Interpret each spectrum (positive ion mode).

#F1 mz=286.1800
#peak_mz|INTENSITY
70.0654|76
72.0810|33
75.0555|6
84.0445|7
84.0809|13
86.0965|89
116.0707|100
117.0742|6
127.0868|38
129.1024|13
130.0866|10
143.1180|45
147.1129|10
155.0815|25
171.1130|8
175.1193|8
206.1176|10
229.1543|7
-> Low-mass fragments fit 116.0707 C5H10NO2+, 86.0965 C5H12N+, 70.0654 C4H8N+. Commonly read as 86.0965 (leucine or isoleucine immonium), 70.0654 (proline immonium), though other structures fit. Formula candidates: C18H24NO2+ (57% of fragment height). RT = 95 s

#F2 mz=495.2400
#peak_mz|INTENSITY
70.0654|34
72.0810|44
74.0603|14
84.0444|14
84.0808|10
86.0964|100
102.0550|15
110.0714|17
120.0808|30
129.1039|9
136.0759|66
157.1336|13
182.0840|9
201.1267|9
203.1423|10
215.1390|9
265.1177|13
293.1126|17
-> Ion formula probably C23H35N4O8+. RT = 125 s

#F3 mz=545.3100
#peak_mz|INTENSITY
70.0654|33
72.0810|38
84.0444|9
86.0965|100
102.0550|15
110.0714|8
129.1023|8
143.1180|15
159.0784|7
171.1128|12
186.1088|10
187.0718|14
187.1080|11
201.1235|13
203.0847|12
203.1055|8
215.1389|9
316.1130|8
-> Low-mass fragments fit 86.0965 C5H12N+, 72.0810 C4H10N+, 70.0654 C4H8N+. Commonly read as 86.0965 (leucine or isoleucine immonium), 70.0654 (proline immonium), though other structures fit. RT = 125 s

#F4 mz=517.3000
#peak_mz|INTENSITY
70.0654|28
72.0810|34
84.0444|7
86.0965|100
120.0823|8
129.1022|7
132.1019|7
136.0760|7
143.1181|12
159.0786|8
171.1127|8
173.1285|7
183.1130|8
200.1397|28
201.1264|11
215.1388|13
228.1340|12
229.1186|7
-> Low-mass fragments fit 86.0965 C5H12N+, 72.0810 C4H10N+, 70.0654 C4H8N+. Commonly read as 86.0965 (leucine or isoleucine immonium), 70.0654 (proline immonium), though other structures fit. RT = 134 s

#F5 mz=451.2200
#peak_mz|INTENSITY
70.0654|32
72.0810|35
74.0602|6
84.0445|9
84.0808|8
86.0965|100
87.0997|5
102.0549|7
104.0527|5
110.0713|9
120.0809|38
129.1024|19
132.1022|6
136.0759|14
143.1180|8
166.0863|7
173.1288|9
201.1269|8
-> Ion formula probably C21H31N4O7+. RT = 141 s

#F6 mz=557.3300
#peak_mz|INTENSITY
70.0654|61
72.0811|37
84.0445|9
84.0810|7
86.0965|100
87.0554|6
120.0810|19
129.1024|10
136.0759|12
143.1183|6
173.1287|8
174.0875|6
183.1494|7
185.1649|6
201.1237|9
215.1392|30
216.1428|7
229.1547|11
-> Low-mass fragments fit 86.0965 C5H12N+, 72.0811 C4H10N+, 70.0654 C4H8N+. Commonly read as 86.0965 (leucine or isoleucine immonium), 70.0654 (proline immonium), though other structures fit. Formula candidates: C25H45N6O8+ (97% of fragment height). RT = 149 s

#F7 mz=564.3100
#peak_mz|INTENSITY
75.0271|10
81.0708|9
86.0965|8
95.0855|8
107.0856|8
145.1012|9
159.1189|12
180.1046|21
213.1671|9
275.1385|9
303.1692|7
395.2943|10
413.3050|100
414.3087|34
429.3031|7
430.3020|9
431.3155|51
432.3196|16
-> Ion formula probably C28H48NNaO7P+. The call may need more than this one scan. RT = 235 s

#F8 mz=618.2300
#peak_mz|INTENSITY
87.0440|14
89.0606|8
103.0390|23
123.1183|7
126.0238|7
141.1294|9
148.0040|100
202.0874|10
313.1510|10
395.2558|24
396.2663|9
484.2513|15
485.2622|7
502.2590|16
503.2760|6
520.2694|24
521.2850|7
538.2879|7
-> Low-mass fragments fit 103.0390 C4H7O3+, 89.0606 C4H9O2+, 87.0440 C4H7O2+. RT = 281 s

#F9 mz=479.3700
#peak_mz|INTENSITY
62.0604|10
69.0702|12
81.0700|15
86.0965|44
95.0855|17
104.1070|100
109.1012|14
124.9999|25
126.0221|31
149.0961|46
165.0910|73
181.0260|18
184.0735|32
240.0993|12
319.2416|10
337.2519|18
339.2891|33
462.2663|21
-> Low-mass fragments fit 104.1070 C5H14NO+, 95.0855 C7H11+, 86.0965 C5H12N+. Commonly read as 104.1070 (choline), though other structures fit. RT = 315 s

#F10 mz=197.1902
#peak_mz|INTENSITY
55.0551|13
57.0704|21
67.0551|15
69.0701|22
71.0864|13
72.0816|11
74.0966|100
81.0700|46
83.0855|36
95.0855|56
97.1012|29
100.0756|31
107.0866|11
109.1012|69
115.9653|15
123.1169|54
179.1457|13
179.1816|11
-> Ion formula C13H25O+; adduct and structure open. RT = 317 s

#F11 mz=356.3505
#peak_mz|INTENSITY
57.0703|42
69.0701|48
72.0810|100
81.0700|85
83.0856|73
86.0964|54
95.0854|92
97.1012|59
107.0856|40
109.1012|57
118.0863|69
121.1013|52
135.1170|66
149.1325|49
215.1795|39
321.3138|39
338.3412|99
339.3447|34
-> Losses from the precursor: H2O to 338.3412, H2O + NH3 to 321.3138. Ion formula probably C22H46NO2+. A better scan would help confirm this. RT = 342 s

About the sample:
Species: Mus musculus
Instrument: Q Exactive
Preparation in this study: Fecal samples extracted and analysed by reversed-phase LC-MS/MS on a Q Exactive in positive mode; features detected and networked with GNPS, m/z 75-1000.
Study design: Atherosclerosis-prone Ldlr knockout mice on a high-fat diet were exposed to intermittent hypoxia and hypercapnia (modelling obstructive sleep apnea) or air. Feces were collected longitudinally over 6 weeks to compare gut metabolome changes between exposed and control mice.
This injection: method: RPLC positive mode Q Exactive; time: age 12 weeks; health: healthy; medium: high-fat diet; genotype: Ldlr knockout; material: feces; treatment: air (control)
Data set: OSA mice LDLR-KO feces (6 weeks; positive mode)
